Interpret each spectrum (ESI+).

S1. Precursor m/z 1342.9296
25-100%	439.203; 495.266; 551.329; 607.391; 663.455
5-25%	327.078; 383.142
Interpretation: Best ion formula, uncertain: C84H130NO8P2+. This ion alone may not settle the call. Much of the strong signal is not assigned to this ion. Retention 458 s.

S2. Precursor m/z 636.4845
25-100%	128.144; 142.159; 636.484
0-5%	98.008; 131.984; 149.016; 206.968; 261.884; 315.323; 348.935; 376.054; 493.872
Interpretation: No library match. Formula: undetermined. Small ions: 142.159 C9H20N+, 128.144 C8H18N+. Retention 460 s.

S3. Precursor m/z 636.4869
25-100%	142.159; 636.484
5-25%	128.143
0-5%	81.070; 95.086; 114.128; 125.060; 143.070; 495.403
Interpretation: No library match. Formula: undetermined. Small ions: 142.159 C9H20N+, 128.143 C8H18N+, 114.128 C7H16N+, 95.086 C7H11+. Retention 461 s.

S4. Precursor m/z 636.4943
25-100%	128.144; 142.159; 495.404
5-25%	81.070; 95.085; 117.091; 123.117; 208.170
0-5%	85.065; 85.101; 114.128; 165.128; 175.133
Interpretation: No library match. Formula candidates: C36H66N3O6+ 0.23. Small ions: 142.159 C9H20N+, 128.144 C8H18N+, 123.117 C9H15+, 117.091 C6H13O2+, 95.085 C7H11+, 81.070 C6H9+. Retention 463 s.

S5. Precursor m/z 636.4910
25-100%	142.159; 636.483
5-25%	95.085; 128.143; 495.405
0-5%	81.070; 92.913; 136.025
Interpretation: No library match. Formula: undetermined. Small ions: 142.159 C9H20N+, 128.143 C8H18N+, 95.085 C7H11+, 81.070 C6H9+. Retention 464 s.

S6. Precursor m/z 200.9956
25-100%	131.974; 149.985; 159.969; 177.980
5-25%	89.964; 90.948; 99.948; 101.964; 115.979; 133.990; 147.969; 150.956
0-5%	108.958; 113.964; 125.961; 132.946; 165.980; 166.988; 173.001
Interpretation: Likely inorganic or metal-containing ion. Retention 466 s.

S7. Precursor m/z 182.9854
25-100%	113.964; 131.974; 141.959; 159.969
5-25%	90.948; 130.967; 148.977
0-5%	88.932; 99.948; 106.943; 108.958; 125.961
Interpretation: Likely inorganic or metal-containing ion. Retention 469 s.

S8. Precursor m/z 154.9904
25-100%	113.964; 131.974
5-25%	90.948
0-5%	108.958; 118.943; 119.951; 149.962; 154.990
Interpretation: Likely inorganic or metal-containing ion. Retention 470 s.

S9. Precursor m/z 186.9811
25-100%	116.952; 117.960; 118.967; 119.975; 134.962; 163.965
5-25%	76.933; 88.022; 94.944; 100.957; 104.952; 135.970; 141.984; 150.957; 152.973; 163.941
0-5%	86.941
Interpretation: Likely inorganic or metal-containing ion. Retention 470 s.

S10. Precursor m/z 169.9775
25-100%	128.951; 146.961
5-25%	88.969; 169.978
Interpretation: Likely inorganic or metal-containing ion. Retention 470 s.

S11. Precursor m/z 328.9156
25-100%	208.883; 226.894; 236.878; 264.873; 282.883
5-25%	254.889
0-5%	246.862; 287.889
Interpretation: Likely inorganic or metal-containing ion. Retention 471 s.

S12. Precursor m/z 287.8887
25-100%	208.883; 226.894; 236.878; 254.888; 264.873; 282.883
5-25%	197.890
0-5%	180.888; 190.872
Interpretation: Likely inorganic or metal-containing ion. Retention 471 s.

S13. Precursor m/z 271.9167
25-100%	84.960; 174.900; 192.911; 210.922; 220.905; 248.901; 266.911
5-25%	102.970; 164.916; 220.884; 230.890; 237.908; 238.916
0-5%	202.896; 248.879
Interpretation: Likely inorganic or metal-containing ion. Retention 471 s.

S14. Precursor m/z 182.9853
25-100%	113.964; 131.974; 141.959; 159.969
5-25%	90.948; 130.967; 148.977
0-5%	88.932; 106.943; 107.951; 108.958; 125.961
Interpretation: Likely inorganic or metal-containing ion. Retention 474 s.

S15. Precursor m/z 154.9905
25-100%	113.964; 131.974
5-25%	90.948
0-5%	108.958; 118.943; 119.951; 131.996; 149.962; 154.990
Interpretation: Likely inorganic or metal-containing ion. Retention 475 s.

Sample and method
Organism or sample type: Cucumis melo
Acquired on: Q Exactive
Treatment: Pseudomonas 1606 and 3610 together
Material: root
Study: bacterized plants
